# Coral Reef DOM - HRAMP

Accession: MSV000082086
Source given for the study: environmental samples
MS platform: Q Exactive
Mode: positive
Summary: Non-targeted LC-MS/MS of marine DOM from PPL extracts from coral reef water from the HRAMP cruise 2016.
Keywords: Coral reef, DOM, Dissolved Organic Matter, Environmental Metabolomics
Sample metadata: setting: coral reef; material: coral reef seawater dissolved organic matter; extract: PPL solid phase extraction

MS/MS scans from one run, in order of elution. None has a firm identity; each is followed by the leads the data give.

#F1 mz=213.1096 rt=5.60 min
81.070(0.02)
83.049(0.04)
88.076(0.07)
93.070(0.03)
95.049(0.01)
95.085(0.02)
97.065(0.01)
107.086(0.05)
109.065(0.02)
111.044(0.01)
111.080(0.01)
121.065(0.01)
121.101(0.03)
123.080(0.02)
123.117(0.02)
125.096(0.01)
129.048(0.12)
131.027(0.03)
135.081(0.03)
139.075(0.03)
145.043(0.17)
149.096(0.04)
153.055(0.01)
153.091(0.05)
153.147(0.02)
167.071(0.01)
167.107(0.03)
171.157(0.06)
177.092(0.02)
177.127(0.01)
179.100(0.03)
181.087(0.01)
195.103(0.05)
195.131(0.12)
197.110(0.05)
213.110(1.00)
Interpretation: Fragments with one fitting formula: 167.071 C9H11O3+, 139.075 C8H11O2+, 88.076 C4H10NO+.

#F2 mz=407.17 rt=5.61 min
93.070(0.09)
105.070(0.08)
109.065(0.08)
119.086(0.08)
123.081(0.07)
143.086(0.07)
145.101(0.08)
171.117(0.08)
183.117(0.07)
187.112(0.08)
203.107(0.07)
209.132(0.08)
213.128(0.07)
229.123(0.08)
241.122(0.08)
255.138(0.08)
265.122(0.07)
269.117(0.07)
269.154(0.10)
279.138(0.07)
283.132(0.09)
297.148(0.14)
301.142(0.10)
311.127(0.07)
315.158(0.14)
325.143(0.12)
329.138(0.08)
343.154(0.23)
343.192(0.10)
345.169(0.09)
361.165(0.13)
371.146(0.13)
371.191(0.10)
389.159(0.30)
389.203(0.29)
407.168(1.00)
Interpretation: Fragments with one fitting formula: 171.117 C13H15+, 145.101 C11H13+, 143.086 C11H11+, 123.081 C8H11O+, 119.086 C9H11+, 109.065 C7H9O+, 105.070 C8H9+, 93.070 C7H9+.

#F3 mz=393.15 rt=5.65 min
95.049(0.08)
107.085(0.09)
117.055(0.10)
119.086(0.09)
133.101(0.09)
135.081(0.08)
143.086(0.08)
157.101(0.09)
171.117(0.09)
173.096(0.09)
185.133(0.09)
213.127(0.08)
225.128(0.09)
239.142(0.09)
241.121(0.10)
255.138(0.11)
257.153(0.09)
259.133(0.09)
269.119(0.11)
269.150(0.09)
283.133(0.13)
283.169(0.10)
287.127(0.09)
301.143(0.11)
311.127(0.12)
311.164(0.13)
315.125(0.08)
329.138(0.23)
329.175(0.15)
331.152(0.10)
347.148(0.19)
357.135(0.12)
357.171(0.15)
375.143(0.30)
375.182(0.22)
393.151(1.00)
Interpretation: Probably not a sample metabolite as such: calcium adduct ion, CaC15H31NO6S+.

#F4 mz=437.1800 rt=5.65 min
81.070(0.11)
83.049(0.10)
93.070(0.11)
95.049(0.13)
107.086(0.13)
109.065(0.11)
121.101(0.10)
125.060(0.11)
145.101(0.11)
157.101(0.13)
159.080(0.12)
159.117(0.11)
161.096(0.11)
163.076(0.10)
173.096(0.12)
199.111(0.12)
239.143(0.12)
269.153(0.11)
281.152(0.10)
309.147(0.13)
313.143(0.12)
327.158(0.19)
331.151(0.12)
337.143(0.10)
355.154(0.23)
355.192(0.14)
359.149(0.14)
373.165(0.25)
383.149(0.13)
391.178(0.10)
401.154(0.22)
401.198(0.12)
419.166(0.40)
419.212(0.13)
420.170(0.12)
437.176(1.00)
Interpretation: Fragments with one fitting formula: 159.117 C12H15+, 157.101 C12H13+, 145.101 C11H13+, 125.060 C7H9O2+, 121.101 C9H13+, 109.065 C7H9O+, 107.086 C8H11+, 95.049 C6H7O+, 93.070 C7H9+, 83.049 C5H7O+, 81.070 C6H9+.

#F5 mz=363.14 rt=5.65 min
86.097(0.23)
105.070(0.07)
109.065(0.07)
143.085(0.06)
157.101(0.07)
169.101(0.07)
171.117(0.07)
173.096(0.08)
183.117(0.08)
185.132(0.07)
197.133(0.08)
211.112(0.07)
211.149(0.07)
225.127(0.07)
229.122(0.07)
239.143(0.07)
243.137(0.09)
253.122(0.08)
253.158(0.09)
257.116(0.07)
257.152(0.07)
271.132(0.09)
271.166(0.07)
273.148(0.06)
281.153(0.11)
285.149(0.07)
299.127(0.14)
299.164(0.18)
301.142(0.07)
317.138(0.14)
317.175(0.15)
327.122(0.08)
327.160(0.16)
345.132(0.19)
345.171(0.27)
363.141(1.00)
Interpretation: Fragments with one fitting formula: 171.117 C13H15+, 169.101 C13H13+, 157.101 C12H13+, 143.085 C11H11+, 109.065 C7H9O+, 105.070 C8H9+, 86.097 C5H12N+. Commonly read as 86.097 (leucine or isoleucine immonium), though other structures fit.

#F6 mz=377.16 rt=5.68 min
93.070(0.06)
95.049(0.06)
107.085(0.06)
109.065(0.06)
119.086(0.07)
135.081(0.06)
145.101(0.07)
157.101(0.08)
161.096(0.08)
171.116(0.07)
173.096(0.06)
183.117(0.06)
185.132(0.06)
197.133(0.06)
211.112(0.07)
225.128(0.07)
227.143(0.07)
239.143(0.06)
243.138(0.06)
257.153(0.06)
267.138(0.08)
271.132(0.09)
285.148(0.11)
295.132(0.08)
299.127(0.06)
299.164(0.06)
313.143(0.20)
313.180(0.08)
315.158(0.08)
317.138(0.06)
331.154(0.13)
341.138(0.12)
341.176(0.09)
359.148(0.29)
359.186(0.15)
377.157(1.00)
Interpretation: Fragments with one fitting formula: 171.116 C13H15+, 157.101 C12H13+, 145.101 C11H13+, 135.081 C9H11O+, 119.086 C9H11+, 109.065 C7H9O+, 107.085 C8H11+, 95.049 C6H7O+, 93.070 C7H9+.

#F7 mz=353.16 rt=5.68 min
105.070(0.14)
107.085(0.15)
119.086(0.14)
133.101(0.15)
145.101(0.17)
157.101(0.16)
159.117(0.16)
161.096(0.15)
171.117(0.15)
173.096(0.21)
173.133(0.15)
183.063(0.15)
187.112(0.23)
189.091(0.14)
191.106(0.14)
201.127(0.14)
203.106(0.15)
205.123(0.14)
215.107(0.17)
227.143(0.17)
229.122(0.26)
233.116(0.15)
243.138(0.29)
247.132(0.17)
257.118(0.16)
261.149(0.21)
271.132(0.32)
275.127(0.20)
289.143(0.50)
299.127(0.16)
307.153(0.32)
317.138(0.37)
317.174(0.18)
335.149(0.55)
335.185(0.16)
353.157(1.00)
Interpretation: Fragments with one fitting formula: 173.133 C13H17+, 171.117 C13H15+, 159.117 C12H15+, 157.101 C12H13+, 145.101 C11H13+, 133.101 C10H13+, 119.086 C9H11+, 107.085 C8H11+, 105.070 C8H9+.

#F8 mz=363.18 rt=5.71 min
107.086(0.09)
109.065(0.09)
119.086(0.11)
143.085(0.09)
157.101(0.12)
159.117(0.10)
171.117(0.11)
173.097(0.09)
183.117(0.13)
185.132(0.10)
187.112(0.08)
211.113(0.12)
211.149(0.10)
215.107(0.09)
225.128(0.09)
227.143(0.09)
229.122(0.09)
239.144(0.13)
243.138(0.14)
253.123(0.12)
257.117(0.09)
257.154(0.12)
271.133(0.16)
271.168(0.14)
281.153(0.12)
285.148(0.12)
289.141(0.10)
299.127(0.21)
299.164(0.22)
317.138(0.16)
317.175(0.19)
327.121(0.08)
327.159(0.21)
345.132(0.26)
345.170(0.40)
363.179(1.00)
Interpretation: Fragments with one fitting formula: 171.117 C13H15+, 159.117 C12H15+, 157.101 C12H13+, 143.085 C11H11+, 119.086 C9H11+, 109.065 C7H9O+, 107.086 C8H11+.

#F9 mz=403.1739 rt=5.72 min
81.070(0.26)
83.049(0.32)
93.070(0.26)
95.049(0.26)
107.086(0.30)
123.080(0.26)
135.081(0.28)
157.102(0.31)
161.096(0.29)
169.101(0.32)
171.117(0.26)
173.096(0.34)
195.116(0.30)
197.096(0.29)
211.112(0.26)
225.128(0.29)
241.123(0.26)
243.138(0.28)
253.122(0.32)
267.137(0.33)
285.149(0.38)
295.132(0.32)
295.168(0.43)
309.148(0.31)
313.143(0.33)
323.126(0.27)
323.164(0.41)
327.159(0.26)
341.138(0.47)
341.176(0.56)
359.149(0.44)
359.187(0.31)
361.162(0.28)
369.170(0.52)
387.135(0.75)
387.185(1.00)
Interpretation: Fragments with one fitting formula: 171.117 C13H15+, 169.101 C13H13+, 157.102 C12H13+, 135.081 C9H11O+, 123.080 C8H11O+, 107.086 C8H11+, 95.049 C6H7O+, 93.070 C7H9+, 83.049 C5H7O+, 81.070 C6H9+.

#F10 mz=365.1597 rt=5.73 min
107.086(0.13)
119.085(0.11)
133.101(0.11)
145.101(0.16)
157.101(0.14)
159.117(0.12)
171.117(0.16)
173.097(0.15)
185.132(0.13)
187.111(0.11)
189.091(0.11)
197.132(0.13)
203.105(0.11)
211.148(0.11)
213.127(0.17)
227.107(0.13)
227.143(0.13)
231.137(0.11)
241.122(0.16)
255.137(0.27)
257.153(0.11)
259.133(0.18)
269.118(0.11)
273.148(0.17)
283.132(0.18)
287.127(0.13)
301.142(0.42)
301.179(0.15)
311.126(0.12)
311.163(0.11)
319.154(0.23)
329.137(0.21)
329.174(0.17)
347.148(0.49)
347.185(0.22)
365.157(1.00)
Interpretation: Fragments with one fitting formula: 171.117 C13H15+, 159.117 C12H15+, 157.101 C12H13+, 145.101 C11H13+, 133.101 C10H13+, 119.085 C9H11+, 107.086 C8H11+.

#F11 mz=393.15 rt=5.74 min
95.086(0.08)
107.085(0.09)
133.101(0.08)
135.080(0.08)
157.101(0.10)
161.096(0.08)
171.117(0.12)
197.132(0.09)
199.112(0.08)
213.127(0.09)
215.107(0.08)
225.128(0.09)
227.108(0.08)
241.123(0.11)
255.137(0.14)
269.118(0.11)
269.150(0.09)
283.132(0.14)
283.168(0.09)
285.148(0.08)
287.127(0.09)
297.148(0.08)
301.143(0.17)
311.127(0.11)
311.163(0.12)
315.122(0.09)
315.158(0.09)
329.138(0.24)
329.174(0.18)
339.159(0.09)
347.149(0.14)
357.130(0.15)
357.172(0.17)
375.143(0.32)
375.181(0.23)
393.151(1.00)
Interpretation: Probably not a sample metabolite as such: calcium adduct ion, CaC15H31NO6S+.

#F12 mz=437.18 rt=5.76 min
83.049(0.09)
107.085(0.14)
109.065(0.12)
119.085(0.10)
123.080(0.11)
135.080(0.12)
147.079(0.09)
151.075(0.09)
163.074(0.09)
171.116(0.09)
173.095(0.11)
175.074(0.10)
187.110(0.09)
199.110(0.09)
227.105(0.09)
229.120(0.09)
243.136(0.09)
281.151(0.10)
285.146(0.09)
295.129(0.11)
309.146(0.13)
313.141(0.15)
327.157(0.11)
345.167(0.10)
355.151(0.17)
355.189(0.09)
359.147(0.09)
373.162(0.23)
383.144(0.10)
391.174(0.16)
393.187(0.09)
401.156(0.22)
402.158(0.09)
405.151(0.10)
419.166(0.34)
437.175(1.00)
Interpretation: Fragments with one fitting formula: 109.065 C7H9O+, 107.085 C8H11+, 83.049 C5H7O+.

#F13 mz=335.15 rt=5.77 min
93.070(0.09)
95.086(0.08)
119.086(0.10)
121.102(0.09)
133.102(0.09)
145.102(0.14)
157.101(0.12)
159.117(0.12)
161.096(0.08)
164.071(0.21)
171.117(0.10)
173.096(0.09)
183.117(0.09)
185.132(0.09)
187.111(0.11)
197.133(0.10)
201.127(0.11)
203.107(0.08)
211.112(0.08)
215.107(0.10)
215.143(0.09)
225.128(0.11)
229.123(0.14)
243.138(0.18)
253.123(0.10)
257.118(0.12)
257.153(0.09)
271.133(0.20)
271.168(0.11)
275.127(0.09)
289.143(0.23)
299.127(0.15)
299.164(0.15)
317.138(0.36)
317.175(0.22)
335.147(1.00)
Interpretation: Fragments with one fitting formula: 171.117 C13H15+, 159.117 C12H15+, 157.101 C12H13+, 145.102 C11H13+, 133.102 C10H13+, 121.102 C9H13+, 119.086 C9H11+, 95.086 C7H11+, 93.070 C7H9+.

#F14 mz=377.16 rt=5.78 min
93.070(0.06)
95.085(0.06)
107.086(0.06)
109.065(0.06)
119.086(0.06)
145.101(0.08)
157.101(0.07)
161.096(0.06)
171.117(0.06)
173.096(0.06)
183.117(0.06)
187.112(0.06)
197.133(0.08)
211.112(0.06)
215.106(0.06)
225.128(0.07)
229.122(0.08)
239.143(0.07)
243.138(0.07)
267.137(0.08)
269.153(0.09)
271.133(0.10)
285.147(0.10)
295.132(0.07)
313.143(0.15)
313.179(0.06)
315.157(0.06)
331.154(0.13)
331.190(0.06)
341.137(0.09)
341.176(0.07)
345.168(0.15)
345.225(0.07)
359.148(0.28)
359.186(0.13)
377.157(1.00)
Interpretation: Fragments with one fitting formula: 171.117 C13H15+, 157.101 C12H13+, 145.101 C11H13+, 119.086 C9H11+, 109.065 C7H9O+, 107.086 C8H11+, 95.085 C7H11+, 93.070 C7H9+.

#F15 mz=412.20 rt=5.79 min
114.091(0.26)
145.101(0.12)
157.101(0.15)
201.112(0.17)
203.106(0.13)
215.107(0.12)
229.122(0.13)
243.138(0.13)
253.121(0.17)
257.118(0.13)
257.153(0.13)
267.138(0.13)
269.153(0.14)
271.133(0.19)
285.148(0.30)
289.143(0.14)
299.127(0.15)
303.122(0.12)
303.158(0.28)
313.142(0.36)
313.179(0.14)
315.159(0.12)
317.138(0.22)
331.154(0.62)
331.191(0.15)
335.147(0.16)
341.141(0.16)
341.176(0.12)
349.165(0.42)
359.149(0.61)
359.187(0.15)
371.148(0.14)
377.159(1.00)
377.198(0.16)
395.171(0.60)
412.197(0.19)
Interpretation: Fragments with one fitting formula: 157.101 C12H13+, 145.101 C11H13+, 114.091 C6H12NO+.

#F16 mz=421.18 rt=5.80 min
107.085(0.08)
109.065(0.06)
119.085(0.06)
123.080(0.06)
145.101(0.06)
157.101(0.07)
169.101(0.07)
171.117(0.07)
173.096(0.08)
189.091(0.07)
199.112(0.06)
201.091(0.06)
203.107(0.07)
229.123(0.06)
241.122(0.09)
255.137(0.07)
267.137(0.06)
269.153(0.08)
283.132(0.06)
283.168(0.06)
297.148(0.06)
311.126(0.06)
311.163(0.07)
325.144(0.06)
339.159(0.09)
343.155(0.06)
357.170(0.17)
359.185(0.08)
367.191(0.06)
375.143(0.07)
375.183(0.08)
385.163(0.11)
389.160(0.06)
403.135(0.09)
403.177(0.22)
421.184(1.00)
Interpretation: Fragments with one fitting formula: 171.117 C13H15+, 169.101 C13H13+, 157.101 C12H13+, 145.101 C11H13+, 123.080 C8H11O+, 119.085 C9H11+, 109.065 C7H9O+, 107.085 C8H11+.
